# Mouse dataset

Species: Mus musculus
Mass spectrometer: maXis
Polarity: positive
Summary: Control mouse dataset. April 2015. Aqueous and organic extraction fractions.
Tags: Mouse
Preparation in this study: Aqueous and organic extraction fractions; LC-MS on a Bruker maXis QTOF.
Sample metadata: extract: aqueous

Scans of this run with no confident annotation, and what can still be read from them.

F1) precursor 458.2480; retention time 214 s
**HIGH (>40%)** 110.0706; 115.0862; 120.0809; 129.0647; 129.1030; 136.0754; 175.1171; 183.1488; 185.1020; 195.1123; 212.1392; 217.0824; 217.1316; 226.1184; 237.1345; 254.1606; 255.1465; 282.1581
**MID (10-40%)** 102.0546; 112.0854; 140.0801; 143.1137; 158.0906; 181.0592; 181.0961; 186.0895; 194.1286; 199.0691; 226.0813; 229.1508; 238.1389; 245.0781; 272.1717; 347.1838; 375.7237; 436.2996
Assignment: Small ions: 115.0862 C5H11N2O+, 102.0546 C4H8NO2+. No confident formula. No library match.

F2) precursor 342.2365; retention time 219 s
**HIGH (>40%)** 229.1545 [C11H21N2O3+ (loss of C6H11NO)]
**MID (10-40%)** 110.0726; 116.0698 [C5H10NO2+]; 120.0791; 173.1272 [C8H17N2O2+ (loss of C9H15NO2)]; 175.1148; 183.1499 [C10H19N2O+ (loss of C7H13NO3)]; 187.1045; 230.1583; 237.1338
**LOW (<10%)** 103.0544 [C8H7+]; 129.1034; 155.1190; 157.0945; 158.0878; 159.0850; 159.1066; 166.0595 [C7H8N3O2+ (loss of C10H24O2)]; 176.0777; 185.0927 [C8H13N2O3+ (loss of C9H19NO)]; 186.0552 [C11H8NO2+ (loss of C6H24N2O2)]; 189.1108 [C9H17O4+ (loss of C8H15N3)]; 199.1777; 201.1246; 203.1137; 212.1361; 219.0842; 223.0732; 241.0793; 245.1911; 255.1400; 267.1135; 272.1683; 286.1924; 331.2004; 332.1306
Assignment: Likely formula C17H31N3O4 ([M+H]+, ion C17H32N3O4+). This scan alone may not settle the call.
Structure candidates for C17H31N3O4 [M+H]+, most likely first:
  diprotin A, CCC(C)C(N)C(=O)N1CCCC1C(=O)NC(C(=O)O)C(C)CC, p=16%
  Leu-Pro-Ile, CCC(C)C(NC(=O)C1CCCN1C(=O)C(N)CC(C)C)C(=O)O, p=4%
  none of these, p=80%

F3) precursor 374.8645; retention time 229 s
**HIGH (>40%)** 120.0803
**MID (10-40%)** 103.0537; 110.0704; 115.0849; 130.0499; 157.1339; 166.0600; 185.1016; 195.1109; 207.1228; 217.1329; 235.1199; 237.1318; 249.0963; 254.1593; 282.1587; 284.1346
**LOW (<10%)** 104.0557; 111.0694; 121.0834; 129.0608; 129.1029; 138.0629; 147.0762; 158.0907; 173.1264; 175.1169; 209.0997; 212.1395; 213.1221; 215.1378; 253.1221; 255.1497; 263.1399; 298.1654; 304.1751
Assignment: Small ions: 157.1339 C8H17N2O+, 115.0849 C5H11N2O+, 103.0537 C8H7+. No confident formula. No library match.

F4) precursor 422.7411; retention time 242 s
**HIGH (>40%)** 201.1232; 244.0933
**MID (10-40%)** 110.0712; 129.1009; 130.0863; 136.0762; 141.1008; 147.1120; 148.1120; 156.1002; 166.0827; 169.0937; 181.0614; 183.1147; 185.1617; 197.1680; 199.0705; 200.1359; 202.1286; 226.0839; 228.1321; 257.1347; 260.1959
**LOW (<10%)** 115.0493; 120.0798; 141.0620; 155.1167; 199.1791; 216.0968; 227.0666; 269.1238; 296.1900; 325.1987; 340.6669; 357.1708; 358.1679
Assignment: Small ions: 148.1120 C10H14N+, 136.0762 C8H10NO+. No confident formula. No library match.

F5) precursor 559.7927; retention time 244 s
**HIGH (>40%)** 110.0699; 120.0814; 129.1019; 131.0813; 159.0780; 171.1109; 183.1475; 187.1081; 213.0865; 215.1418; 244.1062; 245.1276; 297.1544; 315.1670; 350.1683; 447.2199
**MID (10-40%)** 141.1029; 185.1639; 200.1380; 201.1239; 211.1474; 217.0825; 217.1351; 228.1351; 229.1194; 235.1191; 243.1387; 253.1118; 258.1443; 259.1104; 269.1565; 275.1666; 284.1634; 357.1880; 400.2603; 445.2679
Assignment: Small ions: 141.1029 C7H13N2O+. No confident formula. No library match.

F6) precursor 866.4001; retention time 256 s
**HIGH (>40%)** 866.4001 [C41H56N9O12+ precursor]
**MID (10-40%)** 120.0808; 159.0909 [C10H11N2+]; 261.1252; 320.1237; 333.1893; 376.1511; 491.2608; 516.2057
**LOW (<10%)** 129.1030; 136.0763 [C8H10NO+]; 143.1263; 147.1118 [C6H15N2O2+]; 201.1259 [C14H17O+]; 212.1065 [C14H14NO+]; 243.1311; 244.1286; 263.1005; 288.1690; 315.1805; 316.1620; 334.1903; 393.1730; 421.1748; 433.1694; 434.2401; 473.2587; 492.2675; 506.2330; 517.2061; 534.2178; 535.2151; 606.2832; 702.2720; 848.3922 [C41H54N9O11+ (loss of H2O)]; 849.3986
Assignment: Tentative composition C41H56N9O12+.

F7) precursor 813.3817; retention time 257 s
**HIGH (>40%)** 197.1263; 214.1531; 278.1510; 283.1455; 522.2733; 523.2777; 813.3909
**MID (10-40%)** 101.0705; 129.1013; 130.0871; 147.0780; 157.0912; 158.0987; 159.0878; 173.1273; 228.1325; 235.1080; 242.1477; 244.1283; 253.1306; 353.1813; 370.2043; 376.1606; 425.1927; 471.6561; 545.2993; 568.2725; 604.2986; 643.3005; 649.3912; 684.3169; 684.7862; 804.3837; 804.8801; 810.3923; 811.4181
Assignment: Small ions: 130.0871 C6H12NO2+, 101.0705 C4H9N2O+. No confident formula. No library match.

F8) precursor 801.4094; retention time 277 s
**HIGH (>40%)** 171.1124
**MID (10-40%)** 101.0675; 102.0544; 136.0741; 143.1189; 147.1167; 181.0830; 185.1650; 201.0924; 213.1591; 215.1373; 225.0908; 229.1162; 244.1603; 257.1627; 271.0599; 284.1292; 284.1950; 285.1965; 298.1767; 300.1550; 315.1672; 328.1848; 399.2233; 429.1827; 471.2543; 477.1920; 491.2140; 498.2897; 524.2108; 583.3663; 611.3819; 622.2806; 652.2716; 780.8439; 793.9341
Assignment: Small ions: 147.1167 C11H15+, 102.0544 C4H8NO2+. No confident formula. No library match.

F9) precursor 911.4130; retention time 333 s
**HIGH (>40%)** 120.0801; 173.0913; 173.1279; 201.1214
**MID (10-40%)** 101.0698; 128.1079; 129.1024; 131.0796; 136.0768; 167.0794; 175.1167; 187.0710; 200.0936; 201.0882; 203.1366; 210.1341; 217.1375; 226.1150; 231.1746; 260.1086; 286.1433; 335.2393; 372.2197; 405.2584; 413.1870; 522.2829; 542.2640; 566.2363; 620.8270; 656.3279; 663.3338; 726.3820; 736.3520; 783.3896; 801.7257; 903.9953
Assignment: Small ions: 131.0796 C5H11N2O2+, 128.1079 C7H14NO+, 101.0698 C4H9N2O+. No confident formula. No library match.

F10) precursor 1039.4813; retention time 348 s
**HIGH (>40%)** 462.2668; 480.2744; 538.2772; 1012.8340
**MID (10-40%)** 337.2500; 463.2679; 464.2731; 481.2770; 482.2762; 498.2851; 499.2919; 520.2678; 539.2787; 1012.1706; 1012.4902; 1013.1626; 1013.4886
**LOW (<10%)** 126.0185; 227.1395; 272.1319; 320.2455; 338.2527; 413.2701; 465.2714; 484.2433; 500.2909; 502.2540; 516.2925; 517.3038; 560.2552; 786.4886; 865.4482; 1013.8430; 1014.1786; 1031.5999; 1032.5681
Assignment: Small ions: 126.0185 C5H4NO3+. No confident formula. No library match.

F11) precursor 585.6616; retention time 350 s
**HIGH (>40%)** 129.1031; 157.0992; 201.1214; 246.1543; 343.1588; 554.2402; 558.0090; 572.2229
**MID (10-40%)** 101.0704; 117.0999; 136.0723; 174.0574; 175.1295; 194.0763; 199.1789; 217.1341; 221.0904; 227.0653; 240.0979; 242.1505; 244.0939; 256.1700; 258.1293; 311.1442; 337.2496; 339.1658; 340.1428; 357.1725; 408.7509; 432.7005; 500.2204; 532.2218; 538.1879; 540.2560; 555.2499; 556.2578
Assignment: Small ions: 101.0704 C4H9N2O+. No confident formula. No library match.

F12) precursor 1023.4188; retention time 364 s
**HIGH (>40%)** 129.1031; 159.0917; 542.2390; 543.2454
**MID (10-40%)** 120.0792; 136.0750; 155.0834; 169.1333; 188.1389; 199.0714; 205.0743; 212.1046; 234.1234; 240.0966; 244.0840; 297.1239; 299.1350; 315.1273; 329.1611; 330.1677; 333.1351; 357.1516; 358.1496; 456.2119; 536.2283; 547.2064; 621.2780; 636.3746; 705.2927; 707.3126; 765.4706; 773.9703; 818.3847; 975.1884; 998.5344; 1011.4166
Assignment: No confident formula. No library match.

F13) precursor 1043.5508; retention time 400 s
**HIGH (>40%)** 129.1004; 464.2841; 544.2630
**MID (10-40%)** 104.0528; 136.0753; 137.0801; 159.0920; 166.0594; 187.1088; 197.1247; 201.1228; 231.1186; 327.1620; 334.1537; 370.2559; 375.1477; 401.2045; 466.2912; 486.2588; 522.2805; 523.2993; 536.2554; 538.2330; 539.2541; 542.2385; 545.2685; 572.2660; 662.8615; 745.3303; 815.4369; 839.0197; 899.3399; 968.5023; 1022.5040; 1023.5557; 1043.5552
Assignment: No confident formula. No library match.

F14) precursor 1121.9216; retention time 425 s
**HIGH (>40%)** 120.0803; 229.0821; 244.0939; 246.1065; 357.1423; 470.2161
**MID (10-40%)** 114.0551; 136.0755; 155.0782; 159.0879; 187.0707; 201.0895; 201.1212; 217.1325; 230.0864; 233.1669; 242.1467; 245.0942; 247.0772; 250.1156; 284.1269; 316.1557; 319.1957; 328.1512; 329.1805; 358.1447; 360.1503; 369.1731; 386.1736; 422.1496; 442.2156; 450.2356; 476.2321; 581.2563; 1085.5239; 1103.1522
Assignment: Small ions: 114.0551 C5H8NO2+. No confident formula. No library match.

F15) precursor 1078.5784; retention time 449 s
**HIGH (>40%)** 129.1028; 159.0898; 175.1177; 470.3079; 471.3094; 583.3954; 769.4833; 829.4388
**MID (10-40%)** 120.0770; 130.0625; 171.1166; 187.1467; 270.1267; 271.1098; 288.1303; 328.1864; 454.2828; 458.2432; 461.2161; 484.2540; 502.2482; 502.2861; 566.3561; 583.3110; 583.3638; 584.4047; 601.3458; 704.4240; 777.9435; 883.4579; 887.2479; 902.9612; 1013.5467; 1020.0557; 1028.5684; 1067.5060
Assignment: Small ions: 171.1166 C13H15+. No confident formula. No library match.

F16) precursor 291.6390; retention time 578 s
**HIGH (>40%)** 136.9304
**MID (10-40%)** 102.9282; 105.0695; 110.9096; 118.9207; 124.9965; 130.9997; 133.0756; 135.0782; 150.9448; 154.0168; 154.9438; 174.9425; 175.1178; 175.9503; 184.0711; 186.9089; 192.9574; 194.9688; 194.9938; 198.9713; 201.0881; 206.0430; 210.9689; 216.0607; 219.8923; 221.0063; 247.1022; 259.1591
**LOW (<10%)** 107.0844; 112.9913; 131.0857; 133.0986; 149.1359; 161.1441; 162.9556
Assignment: No confident formula. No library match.

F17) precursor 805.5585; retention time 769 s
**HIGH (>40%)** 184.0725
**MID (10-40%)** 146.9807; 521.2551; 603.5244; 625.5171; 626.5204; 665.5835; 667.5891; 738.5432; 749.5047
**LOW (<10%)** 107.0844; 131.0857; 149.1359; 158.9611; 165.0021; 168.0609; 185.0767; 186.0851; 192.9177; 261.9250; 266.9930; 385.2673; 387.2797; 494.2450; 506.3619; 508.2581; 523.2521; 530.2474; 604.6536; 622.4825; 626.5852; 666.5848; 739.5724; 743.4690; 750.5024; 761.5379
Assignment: Tentatively the lipid PC 38:7 (C46H78NO8P, [M+H]+). The selected precursor is its M+1 isotope peak.
